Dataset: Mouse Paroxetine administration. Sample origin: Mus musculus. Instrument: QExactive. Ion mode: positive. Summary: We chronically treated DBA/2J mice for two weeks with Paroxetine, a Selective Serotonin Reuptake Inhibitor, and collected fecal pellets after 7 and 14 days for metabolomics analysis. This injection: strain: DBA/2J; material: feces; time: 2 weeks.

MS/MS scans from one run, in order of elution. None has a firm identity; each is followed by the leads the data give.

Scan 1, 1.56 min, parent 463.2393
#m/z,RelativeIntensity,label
70.0655,89.0,C4H8N+
72.0812,43.7,C4H10N+
74.0604,54.3,C3H8NO+
84.0446,36.6,C4H6NO+
84.0811,67.6,C5H10N+
86.0967,100.0,C5H12N+
102.0550,31.6,C4H8NO2+
116.0708,36.7,C5H10NO2+
129.1026,47.8,
130.0864,29.5,C6H12NO2+
132.1024,30.5,C6H14NO2+
231.0976,31.1,C9H15N2O5+
233.1494,33.4,C10H21N2O4+
245.1126,30.7,C10H17N2O5+
Result: C19H35N4O9+; most likely C19H34N4O9 as [M+H]+. No structure assigned. Class: Polypeptides.
Structure candidates for C19H34N4O9 [M+H]+, most likely first: CC(C)CC(NC(=O)C(CCC(=O)O)NC(=O)C(N)C(C)O)C(=O)NC(C(=O)O)C(C)O (in silico): 8%; CCC(C)C(NC(=O)C(CCC(=O)O)NC(=O)C(N)C(C)O)C(=O)NC(C(=O)O)C(C)O (in silico): 4%; other: 88%

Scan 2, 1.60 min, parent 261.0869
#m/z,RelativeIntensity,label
74.0240,5.3,C2H4NO2+ (C11H9NO2 lost)
84.0810,6.3,
85.0398,4.1,C3H5N2O+ (C10H8O3 lost)
86.0966,8.1,
130.0654,4.2,C9H8N+ (C4H5NO4 lost)
132.0809,8.1,C9H10N+ (C4H3NO4 lost)
142.0653,3.8,
145.0762,21.9,C9H9N2+ (C4H4O4 lost)
170.0603,40.1,C11H8NO+ (C2H5NO3 lost)
171.0639,4.7,
188.0708,100.0,C11H10NO2+ (C2H3NO2 lost)
189.0741,9.8,
205.0975,8.4,C11H13N2O2+ (C2O2 lost)
216.1137,6.7,
Result: Tentatively O=C(O)C1Cc2c([nH]c3ccccc23)C(C(=O)O)N1 (C13H12N2O4, [M+H]+).
Structure candidates for C13H12N2O4 [M+H]+, most likely first: O=C(O)C1Cc2c([nH]c3ccccc23)C(C(=O)O)N1: 70%; other: 30%

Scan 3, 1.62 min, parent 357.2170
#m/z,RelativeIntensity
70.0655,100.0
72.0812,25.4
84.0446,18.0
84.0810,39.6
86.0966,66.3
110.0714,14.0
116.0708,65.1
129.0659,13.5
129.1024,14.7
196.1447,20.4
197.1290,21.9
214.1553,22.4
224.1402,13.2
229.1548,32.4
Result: Formula candidates: C21H29N2O3+, score 0.55. If right, neutral C21H28N2O3, [M+H]+. Assuming C21H29N2O3+: peaks explained: 229.1548 C11H21N2O3+, 197.1290 C10H17N2O2+, 129.0659 C5H9N2O2+, 116.0708 C5H10NO2+, 86.0966 C5H12N+, 84.0810 C5H10N+, 84.0446 C4H6NO+, 72.0812 C4H10N+, 70.0655 C4H8N+. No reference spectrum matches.

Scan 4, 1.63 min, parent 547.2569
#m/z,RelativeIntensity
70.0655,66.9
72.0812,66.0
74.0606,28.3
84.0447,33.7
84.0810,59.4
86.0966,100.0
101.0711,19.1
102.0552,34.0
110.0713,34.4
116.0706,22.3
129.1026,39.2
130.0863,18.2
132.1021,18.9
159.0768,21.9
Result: Formula candidates: C33H36N2NaO4+, score 0.51. If right, neutral C33H36N2O4, [M+Na]+. Assuming C33H36N2NaO4+: fragments: 159.0768 C6H11N2O3+, 132.1021 C6H14NO2+, 130.0863 C6H12NO2+, 116.0706 C5H10NO2+, 102.0552 C4H8NO2+, 101.0711 C4H9N2O+, 86.0966 C5H12N+, 84.0810 C5H10N+, 84.0447 C4H6NO+, 74.0606 C3H8NO+, 72.0812 C4H10N+, 70.0655 C4H8N+. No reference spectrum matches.

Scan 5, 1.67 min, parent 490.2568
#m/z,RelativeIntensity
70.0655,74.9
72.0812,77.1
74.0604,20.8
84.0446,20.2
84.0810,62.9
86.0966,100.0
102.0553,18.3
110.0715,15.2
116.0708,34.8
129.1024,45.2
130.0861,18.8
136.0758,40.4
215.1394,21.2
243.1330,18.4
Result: Small ions: 116.0708 C5H10NO2+, 102.0553 C4H8NO2+, 86.0966 C5H12N+, 84.0810 C5H10N+, 84.0446 C4H6NO+, 74.0604 C3H8NO+, 72.0812 C4H10N+, 70.0655 C4H8N+. No formula scored well. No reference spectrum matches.

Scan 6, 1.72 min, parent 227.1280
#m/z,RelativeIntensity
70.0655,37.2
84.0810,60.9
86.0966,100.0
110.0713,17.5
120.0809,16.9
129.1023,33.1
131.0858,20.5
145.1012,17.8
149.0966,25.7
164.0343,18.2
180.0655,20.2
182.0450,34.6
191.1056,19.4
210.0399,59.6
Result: Small ions: 149.0966 C10H13O+, 86.0966 C5H12N+, 84.0810 C5H10N+, 70.0655 C4H8N+. No formula scored well. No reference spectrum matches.

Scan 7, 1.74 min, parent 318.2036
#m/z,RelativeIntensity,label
60.0449,6.6,C2H6NO+
70.0655,12.1,C4H8N+
72.0811,24.2,C4H10N+
84.0810,16.9,C5H10N+
86.0966,31.9,C5H12N+
87.0554,8.6,C3H7N2O+
114.0915,7.5,C6H12NO+
120.0808,8.0,
129.1023,6.8,
132.1020,9.1,C6H14NO2+ (C8H14N2O3 lost)
159.1131,100.0,C7H15N2O2+ (C7H13NO3 lost)
160.1168,8.3,
187.1079,26.3,C8H15N2O3+ (C6H13NO2 lost)
277.1295,7.9,
Result: Tentatively Ser-Val-Leu, CC(C)CC(NC(=O)C(NC(=O)C(N)CO)C(C)C)C(=O)O or a related isomer (C14H27N3O5, [M+H]+). Class: Carboxylic acids and derivatives.
Structure candidates for C14H27N3O5 [M+H]+, most likely first: Ser-Val-Ile, CCC(C)C(NC(=O)C(NC(=O)C(N)CO)C(C)C)C(=O)O: 20%; Ser-Val-Leu, CC(C)CC(NC(=O)C(NC(=O)C(N)CO)C(C)C)C(=O)O: 15%; Ser-Leu-Val, CC(C)CC(NC(=O)C(N)CO)C(=O)NC(C(=O)O)C(C)C: 7%; other: 58%

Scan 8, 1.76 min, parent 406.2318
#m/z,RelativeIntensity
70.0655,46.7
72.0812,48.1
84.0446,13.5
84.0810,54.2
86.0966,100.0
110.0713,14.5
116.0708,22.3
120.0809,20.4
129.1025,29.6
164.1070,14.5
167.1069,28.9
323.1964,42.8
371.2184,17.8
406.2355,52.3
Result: Small ions: 116.0708 C5H10NO2+, 86.0966 C5H12N+, 84.0810 C5H10N+, 84.0446 C4H6NO+, 72.0812 C4H10N+, 70.0655 C4H8N+. No formula scored well. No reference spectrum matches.

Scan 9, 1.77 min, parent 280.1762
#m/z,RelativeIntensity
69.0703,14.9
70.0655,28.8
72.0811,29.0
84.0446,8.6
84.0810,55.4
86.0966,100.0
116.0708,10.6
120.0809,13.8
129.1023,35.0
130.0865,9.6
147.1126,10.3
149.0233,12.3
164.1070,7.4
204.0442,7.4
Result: Small ions: 147.1126 C6H15N2O2+, 116.0708 C5H10NO2+, 86.0966 C5H12N+, 84.0810 C5H10N+, 72.0811 C4H10N+, 70.0655 C4H8N+, 69.0703 C5H9+. Formula candidates: C13H22N5O2+, score 0.11. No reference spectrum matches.

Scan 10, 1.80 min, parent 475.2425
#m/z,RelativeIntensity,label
70.0655,56.2,C4H8N+
72.0811,87.8,C4H10N+
74.0603,9.8,C3H8NO+
84.0447,19.6,C4H6NO+
84.0810,51.6,C5H10N+
86.0966,100.0,C5H12N+
102.0552,13.2,C4H8NO2+
110.0713,14.3,C5H8N3+
116.0707,23.4,C5H10NO2+
129.1024,25.1,
132.1019,13.8,C6H14NO2+
136.0761,17.0,C8H10NO+
201.1235,25.8,C9H17N2O3+
229.1185,20.3,C10H17N2O4+
Result: Best ion formula, uncertain: C20H35N4O9+. This scan alone may not settle the call.

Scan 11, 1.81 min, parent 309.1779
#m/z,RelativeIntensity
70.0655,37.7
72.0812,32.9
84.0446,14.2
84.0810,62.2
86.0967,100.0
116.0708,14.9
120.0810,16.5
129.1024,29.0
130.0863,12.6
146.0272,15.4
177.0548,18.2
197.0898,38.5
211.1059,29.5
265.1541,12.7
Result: Small ions: 116.0708 C5H10NO2+, 86.0967 C5H12N+, 84.0810 C5H10N+, 84.0446 C4H6NO+, 72.0812 C4H10N+, 70.0655 C4H8N+. No formula scored well. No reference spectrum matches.

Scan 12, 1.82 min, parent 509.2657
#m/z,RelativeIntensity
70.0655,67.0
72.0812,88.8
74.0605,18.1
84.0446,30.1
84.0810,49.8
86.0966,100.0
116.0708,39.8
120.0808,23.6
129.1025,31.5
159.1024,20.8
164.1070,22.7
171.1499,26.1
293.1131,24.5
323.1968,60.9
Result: Small ions: 171.1499 C9H19N2O+, 159.1024 C8H15O3+, 116.0708 C5H10NO2+, 86.0966 C5H12N+, 84.0810 C5H10N+, 84.0446 C4H6NO+, 74.0605 C3H8NO+, 72.0812 C4H10N+, 70.0655 C4H8N+. Formula candidates: C29H37N2O6+, score 0.17. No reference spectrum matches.

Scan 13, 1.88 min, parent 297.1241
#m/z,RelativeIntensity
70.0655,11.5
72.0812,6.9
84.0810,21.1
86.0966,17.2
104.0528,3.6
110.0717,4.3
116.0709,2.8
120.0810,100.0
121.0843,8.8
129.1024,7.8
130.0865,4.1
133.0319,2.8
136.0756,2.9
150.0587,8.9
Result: Small ions: 86.0966 C5H12N+, 84.0810 C5H10N+, 72.0812 C4H10N+, 70.0655 C4H8N+. No formula scored well. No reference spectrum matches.

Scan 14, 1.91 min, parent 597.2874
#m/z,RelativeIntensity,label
70.0655,70.9,C4H8N+
72.0811,48.3,C4H10N+
74.0604,14.5,C3H8NO+
84.0446,16.2,C4H6NO+
84.0810,52.5,C5H10N+
86.0967,100.0,C5H12N+
102.0552,14.0,C4H8NO2+
110.0714,31.8,C5H8N3+
116.0707,34.1,C5H10NO2+
120.0812,20.1,
129.1021,37.8,
130.0865,12.9,C6H12NO2+
136.0758,21.4,C8H10NO+
201.1238,12.3,C9H17N2O3+
Result: Best ion formula, uncertain: C29H42N4NaO8+. Another ion of the same compound would help confirm this.

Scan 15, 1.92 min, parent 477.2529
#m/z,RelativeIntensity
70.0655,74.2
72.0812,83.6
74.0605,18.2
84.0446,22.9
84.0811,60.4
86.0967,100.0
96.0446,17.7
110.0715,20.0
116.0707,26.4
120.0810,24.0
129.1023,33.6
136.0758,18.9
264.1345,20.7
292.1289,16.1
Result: Small ions: 116.0707 C5H10NO2+, 86.0967 C5H12N+, 84.0811 C5H10N+, 84.0446 C4H6NO+, 74.0605 C3H8NO+, 72.0812 C4H10N+, 70.0655 C4H8N+. No formula scored well. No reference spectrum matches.

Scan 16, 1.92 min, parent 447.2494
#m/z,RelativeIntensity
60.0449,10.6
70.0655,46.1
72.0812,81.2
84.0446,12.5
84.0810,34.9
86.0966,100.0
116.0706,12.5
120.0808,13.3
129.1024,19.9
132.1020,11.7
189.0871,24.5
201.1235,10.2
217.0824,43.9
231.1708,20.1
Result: Small ions: 116.0706 C5H10NO2+, 86.0966 C5H12N+, 84.0810 C5H10N+, 84.0446 C4H6NO+, 72.0812 C4H10N+, 70.0655 C4H8N+, 60.0449 C2H6NO+. Formula candidates: C24H35N2O6+, score 0.28. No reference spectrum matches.

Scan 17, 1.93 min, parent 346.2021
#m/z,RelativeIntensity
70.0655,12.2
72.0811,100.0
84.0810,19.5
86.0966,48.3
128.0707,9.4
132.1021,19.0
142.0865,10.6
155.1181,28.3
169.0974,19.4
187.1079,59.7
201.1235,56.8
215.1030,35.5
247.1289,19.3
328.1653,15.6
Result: Small ions: 86.0966 C5H12N+, 84.0810 C5H10N+, 72.0811 C4H10N+, 70.0655 C4H8N+. No formula scored well. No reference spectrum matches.

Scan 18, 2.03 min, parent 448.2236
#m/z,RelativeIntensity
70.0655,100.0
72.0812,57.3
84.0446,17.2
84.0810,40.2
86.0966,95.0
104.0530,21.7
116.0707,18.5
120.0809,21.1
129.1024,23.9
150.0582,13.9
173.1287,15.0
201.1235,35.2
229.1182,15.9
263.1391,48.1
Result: Small ions: 116.0707 C5H10NO2+, 86.0966 C5H12N+, 84.0810 C5H10N+, 84.0446 C4H6NO+, 72.0812 C4H10N+, 70.0655 C4H8N+. Formula candidates: C26H30N3O4+, score 0.33. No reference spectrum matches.

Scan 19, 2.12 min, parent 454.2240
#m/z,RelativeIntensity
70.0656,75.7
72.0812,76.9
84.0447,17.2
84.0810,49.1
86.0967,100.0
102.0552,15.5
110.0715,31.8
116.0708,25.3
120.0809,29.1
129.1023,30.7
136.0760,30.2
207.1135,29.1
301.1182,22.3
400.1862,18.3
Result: Small ions: 116.0708 C5H10NO2+, 102.0552 C4H8NO2+, 86.0967 C5H12N+, 84.0810 C5H10N+, 84.0447 C4H6NO+, 72.0812 C4H10N+, 70.0656 C4H8N+. No formula scored well. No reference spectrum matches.

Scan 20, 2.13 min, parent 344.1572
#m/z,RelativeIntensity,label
70.0656,38.9,C4H8N+
72.0812,24.5,C4H10N+
84.0810,37.7,C5H10N+
86.0966,100.0,C5H12N+
105.0335,9.0,C7H5O+
116.0708,43.2,C5H10NO2+
120.0810,14.5,
129.1022,19.5,
132.1021,12.4,C6H14NO2+
163.0757,11.0,C10H11O2+ (C6H12N3NaO2 lost)
188.0686,12.5,C9H11NNaO2+ (C7H12N2O2 lost)
197.0895,12.4,C7H14N2NaO3+ (C9H9NO lost)
204.0642,9.1,C9H11NNaO3+ (C7H12N2O lost)
344.1591,29.7,C16H23N3NaO4+ precursor
Result: C16H23N3NaO4+; most likely C16H23N3O4 as [M+Na]+. No structure assigned. Another ion of the same compound would help confirm this.

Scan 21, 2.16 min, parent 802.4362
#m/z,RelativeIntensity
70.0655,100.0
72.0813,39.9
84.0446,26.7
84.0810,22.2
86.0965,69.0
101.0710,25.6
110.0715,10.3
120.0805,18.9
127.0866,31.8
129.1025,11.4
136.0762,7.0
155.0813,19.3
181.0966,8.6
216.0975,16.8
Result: Small ions: 136.0762 C8H10NO+, 101.0710 C4H9N2O+, 86.0965 C5H12N+, 84.0810 C5H10N+, 84.0446 C4H6NO+, 72.0813 C4H10N+, 70.0655 C4H8N+. No formula scored well. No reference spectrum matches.

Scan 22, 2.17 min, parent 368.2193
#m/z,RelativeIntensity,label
70.0655,56.8,C4H8N+
72.0812,48.4,C4H10N+
84.0810,54.1,C5H10N+
86.0966,100.0,C5H12N+
110.0714,28.7,C5H8N3+
116.0709,24.1,C5H10NO2+
120.0810,61.5,
129.1024,22.7,
130.0864,18.1,C6H12NO2+
136.0760,59.1,C8H10NO+
188.0711,18.3,C11H10NO2+ (C7H20N2O3 lost)
255.1317,23.0,
324.1904,18.5,C16H26N3O4+ (C2H4O lost)
368.2165,73.2,C18H30N3O5+ precursor
Result: Best ion formula, uncertain: C18H30N3O5+. Another ion of the same compound would help confirm this.

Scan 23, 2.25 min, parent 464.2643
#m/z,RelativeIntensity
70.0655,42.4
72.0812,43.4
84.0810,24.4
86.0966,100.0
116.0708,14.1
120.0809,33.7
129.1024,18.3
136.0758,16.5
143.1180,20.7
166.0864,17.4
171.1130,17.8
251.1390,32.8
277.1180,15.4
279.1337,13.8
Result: Small ions: 116.0708 C5H10NO2+, 86.0966 C5H12N+, 84.0810 C5H10N+, 72.0812 C4H10N+, 70.0655 C4H8N+. No formula scored well. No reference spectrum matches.

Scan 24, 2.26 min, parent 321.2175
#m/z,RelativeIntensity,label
69.0702,9.0,C5H9+
70.0656,49.2,C4H8N+
72.0812,21.9,C4H10N+
84.0810,54.9,C5H10N+
86.0967,100.0,C5H12N+
87.1000,9.8,
116.0709,19.5,C5H10NO2+
120.0809,54.0,
129.1024,13.4,
130.0865,15.8,C6H12NO2+ (C12H17NO lost)
136.0759,15.1,C8H10NO+ (C10H19NO2 lost)
150.1276,14.8,C10H16N+ (C8H13NO3 lost)
204.0441,9.7,
321.2172,72.7,C18H29N2O3+ precursor
Result: Best ion formula, uncertain: C18H29N2O3+.

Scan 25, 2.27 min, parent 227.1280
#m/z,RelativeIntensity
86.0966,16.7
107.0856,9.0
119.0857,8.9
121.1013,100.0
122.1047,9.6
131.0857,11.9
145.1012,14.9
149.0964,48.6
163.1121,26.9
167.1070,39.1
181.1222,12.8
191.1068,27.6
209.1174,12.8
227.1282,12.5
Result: Neutral losses: 2 H2O to 191.1068, CH2O2 to 181.1222, C2H4O2 to 167.1070, CH2O2 + H2O to 163.1121. Small ions: 121.1013 C9H13+, 119.0857 C9H11+, 107.0856 C8H11+, 86.0966 C5H12N+. No formula scored well. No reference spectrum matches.

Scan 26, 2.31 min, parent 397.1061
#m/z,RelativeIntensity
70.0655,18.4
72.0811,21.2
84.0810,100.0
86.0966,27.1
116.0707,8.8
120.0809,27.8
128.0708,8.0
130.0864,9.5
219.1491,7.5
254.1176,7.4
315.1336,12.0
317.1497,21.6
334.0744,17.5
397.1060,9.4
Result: Neutral losses: SO3 to 317.1497. Small ions: 116.0707 C5H10NO2+, 86.0966 C5H12N+, 84.0810 C5H10N+, 72.0811 C4H10N+, 70.0655 C4H8N+. Formula candidates: C17H21N2O7S+, score 0.39. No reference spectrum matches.

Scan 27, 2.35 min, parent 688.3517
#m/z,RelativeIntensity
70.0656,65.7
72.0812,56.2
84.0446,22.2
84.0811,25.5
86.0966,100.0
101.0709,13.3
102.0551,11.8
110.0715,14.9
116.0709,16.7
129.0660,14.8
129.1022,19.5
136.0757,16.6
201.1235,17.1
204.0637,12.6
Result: Small ions: 129.0660 C5H9N2O2+, 116.0709 C5H10NO2+, 102.0551 C4H8NO2+, 101.0709 C4H9N2O+, 86.0966 C5H12N+, 84.0811 C5H10N+, 84.0446 C4H6NO+, 72.0812 C4H10N+, 70.0656 C4H8N+. No formula scored well. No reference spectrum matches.

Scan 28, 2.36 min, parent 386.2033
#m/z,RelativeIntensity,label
70.0655,19.2,C4H8N+
72.0811,20.3,C4H10N+
84.0810,20.6,C5H10N+
86.0966,100.0,C5H12N+
110.0715,8.1,C5H8N3+
116.0708,10.9,C5H10NO2+
120.0809,10.7,
132.1020,13.6,C6H14NO2+
157.1338,32.8,C8H17N2O+
185.1284,15.6,C9H17N2O2+
188.0683,12.2,C9H11NNaO2+ (C10H18N2O2 lost)
203.1395,15.5,C9H19N2O3+ (C10H10NNaO lost)
239.1371,10.2,C10H20N2NaO3+ (C9H9NO lost)
386.2061,29.2,C19H29N3NaO4+ precursor
Result: C19H29N3NaO4+; most likely C19H29N3O4 as [M+Na]+. No structure assigned.
Structure candidates for C19H29N3O4 [M+Na]+, most likely first: Val-Val-Phe, CC(C)C(N)C(=O)NC(C(=O)NC(Cc1ccccc1)C(=O)O)C(C)C: 48%; other: 52%

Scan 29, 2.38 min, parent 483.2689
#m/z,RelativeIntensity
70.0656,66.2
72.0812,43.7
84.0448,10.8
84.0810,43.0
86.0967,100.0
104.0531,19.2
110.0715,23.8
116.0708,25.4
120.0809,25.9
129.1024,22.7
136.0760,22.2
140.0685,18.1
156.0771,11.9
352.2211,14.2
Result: Small ions: 116.0708 C5H10NO2+, 86.0967 C5H12N+, 84.0810 C5H10N+, 84.0448 C4H6NO+, 72.0812 C4H10N+, 70.0656 C4H8N+. No formula scored well. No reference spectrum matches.
